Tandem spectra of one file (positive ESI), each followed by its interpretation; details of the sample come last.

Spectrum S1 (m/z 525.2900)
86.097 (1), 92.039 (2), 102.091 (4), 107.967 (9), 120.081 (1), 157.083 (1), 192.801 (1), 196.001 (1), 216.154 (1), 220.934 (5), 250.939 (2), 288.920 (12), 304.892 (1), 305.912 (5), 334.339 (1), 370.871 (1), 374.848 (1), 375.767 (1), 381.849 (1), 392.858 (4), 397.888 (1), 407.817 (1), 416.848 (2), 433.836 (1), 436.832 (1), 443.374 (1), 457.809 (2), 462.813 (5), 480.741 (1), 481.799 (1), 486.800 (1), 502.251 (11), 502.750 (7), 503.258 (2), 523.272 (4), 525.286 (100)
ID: Small ions: 120.081 C8H10N+, 86.097 C5H12N+. No confident formula. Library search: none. Eluted at 613 s.

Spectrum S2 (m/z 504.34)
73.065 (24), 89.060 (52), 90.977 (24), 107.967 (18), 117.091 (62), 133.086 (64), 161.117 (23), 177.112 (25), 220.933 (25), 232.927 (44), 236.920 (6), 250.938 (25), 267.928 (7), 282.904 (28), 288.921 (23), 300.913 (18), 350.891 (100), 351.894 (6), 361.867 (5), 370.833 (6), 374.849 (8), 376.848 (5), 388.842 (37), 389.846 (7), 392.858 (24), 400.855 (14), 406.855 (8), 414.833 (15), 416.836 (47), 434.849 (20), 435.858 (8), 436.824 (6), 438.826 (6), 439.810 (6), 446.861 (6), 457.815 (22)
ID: Small ions: 89.060 C4H9O2+, 73.065 C4H9O+. Possible markers: 89.060 (polyethylene glycol unit). No confident formula. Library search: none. Eluted at 627 s.

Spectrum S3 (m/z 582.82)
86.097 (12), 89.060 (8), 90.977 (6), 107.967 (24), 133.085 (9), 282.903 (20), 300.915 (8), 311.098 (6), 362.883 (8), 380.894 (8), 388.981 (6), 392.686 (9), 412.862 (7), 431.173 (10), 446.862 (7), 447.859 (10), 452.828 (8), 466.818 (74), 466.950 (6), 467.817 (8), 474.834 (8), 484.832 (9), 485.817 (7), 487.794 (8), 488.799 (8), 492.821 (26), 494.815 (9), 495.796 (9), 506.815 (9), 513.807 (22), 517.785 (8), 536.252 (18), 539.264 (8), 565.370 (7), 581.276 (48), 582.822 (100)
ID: Likely inorganic or metal-containing ion. Eluted at 628 s.

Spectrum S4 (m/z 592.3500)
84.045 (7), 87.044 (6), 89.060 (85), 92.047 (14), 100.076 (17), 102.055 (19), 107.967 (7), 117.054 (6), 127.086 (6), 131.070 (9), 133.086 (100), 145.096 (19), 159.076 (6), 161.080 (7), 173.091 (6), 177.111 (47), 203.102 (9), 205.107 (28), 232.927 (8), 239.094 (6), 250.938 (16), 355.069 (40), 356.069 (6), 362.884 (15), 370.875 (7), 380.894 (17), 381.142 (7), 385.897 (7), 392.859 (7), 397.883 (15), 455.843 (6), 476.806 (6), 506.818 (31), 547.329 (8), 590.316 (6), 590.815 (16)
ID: Small ions: 117.054 C5H9O3+, 102.055 C4H8NO2+, 89.060 C4H9O2+, 87.044 C4H7O2+, 84.045 C4H6NO+. Possible markers: 89.060 (polyethylene glycol unit). No confident formula. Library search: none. Eluted at 617 s.

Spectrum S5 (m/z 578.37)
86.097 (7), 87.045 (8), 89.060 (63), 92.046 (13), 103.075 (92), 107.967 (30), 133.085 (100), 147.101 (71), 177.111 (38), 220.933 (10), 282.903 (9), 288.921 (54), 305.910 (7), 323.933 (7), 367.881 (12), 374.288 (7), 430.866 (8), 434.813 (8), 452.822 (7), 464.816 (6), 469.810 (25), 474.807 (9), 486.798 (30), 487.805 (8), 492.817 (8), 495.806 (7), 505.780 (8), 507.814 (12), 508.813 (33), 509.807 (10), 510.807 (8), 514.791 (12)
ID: Small ions: 89.060 C4H9O2+, 87.045 C4H7O2+, 86.097 C5H12N+. Possible markers: 89.060 (polyethylene glycol unit). No confident formula. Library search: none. Eluted at 610 s.

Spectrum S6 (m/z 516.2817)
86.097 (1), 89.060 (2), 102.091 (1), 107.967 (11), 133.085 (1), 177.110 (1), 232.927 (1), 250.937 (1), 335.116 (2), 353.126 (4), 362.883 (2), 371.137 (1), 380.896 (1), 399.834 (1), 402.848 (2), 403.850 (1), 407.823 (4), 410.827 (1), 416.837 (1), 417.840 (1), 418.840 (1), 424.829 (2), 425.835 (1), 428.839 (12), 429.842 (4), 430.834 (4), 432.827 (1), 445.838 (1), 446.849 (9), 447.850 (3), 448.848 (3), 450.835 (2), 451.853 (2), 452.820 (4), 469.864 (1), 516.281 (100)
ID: Small ions: 89.060 C4H9O2+, 86.097 C5H12N+. Possible markers: 89.060 (polyethylene glycol unit). No confident formula. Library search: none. Eluted at 617 s.

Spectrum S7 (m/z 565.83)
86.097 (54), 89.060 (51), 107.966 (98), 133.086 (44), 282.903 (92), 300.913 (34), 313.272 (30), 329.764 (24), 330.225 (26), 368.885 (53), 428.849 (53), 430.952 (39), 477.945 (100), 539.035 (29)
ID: Likely inorganic or metal-containing ion. Eluted at 648 s.

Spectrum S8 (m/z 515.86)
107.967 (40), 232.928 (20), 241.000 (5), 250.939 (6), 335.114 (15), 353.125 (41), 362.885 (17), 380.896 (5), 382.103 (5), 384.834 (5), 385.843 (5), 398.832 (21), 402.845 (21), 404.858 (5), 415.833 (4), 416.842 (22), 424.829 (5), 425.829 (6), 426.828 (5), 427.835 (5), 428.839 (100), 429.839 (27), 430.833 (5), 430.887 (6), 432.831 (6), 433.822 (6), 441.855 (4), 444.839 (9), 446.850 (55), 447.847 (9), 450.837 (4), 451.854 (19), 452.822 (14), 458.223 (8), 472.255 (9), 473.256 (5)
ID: Likely inorganic or metal-containing ion. Eluted at 610 s.

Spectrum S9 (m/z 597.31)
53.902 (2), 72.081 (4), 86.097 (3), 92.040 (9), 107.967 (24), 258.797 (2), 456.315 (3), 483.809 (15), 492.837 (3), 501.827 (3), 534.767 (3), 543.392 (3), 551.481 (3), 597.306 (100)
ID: Small ions: 86.097 C5H12N+, 72.081 C4H10N+. No confident formula. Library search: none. Eluted at 622 s.

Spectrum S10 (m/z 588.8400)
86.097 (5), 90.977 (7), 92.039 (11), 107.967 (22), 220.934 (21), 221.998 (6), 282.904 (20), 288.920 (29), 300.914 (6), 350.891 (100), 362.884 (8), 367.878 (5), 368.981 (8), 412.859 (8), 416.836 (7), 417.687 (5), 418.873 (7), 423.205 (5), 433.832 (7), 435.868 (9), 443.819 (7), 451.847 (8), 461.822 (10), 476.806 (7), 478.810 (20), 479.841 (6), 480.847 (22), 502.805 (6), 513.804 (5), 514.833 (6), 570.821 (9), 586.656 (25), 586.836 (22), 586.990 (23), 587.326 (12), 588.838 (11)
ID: Likely inorganic or metal-containing ion. Eluted at 649 s.

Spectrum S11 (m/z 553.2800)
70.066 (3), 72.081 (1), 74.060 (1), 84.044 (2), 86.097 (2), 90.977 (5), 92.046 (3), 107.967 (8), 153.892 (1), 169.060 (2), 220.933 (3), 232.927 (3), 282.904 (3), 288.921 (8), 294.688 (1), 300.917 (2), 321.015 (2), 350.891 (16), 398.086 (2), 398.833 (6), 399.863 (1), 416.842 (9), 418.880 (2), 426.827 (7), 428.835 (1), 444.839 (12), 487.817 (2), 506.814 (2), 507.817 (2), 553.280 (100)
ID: Small ions: 86.097 C5H12N+, 84.044 C4H6NO+, 74.060 C3H8NO+, 72.081 C4H10N+, 70.066 C4H8N+. Possible markers: 70.066 (proline immonium). No confident formula. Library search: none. Eluted at 616 s.

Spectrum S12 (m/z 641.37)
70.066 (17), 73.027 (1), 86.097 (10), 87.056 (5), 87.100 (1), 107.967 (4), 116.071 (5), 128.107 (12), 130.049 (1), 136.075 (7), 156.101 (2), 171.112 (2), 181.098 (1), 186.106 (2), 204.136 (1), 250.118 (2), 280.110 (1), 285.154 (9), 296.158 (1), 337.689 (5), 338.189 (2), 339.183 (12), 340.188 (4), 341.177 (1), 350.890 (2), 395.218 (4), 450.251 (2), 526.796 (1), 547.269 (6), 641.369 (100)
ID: Small ions: 116.071 C5H10NO2+, 87.056 C3H7N2O+, 86.097 C5H12N+, 70.066 C4H8N+. Possible markers: 86.097 (leucine or isoleucine immonium), 70.066 (proline immonium). No confident formula. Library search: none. Eluted at 638 s.

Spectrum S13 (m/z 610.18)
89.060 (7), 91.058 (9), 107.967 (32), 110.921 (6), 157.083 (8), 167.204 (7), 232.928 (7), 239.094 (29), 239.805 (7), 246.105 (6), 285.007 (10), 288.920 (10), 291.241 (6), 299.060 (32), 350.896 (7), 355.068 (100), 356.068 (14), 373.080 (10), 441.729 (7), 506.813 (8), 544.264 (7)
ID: Likely siloxane background ion. A better scan would help confirm this. Eluted at 646 s.

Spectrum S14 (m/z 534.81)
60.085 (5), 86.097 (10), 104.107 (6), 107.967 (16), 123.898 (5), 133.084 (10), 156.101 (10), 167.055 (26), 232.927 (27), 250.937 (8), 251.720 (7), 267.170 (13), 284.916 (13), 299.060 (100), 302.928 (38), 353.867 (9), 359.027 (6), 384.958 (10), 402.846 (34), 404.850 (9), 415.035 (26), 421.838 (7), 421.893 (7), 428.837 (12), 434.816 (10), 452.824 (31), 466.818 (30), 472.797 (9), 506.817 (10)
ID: Likely inorganic or metal-containing ion. Eluted at 646 s.

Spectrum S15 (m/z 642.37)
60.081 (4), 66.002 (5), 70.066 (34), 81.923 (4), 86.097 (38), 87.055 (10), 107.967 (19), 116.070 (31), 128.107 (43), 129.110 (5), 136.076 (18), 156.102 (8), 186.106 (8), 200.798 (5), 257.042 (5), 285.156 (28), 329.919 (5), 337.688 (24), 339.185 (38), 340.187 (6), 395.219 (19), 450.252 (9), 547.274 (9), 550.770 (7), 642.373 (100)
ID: Small ions: 116.070 C5H10NO2+, 87.055 C3H7N2O+, 86.097 C5H12N+, 70.066 C4H8N+, 60.081 C3H10N+. Possible markers: 86.097 (leucine or isoleucine immonium), 70.066 (proline immonium). No confident formula. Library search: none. Eluted at 639 s.

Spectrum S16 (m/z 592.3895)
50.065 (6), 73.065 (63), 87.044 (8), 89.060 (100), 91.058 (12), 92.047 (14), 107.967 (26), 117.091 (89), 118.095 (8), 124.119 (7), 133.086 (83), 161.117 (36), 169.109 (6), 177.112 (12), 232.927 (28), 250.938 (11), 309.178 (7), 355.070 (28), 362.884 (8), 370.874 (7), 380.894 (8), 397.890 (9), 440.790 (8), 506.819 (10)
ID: Small ions: 89.060 C4H9O2+, 87.044 C4H7O2+, 73.065 C4H9O+. Possible markers: 89.060 (polyethylene glycol unit). No confident formula. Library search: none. Eluted at 635 s.

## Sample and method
Sample origin: Nostoc punctiforme
MS platform: Q Exactive
Preparation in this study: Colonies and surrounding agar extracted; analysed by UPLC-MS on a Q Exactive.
Run details: extract: colony and surrounding agar; genotype: wild type; strain: ATCC 29133 (PCC 73102)
Study: Nostoc punctiforme ATCC 29133
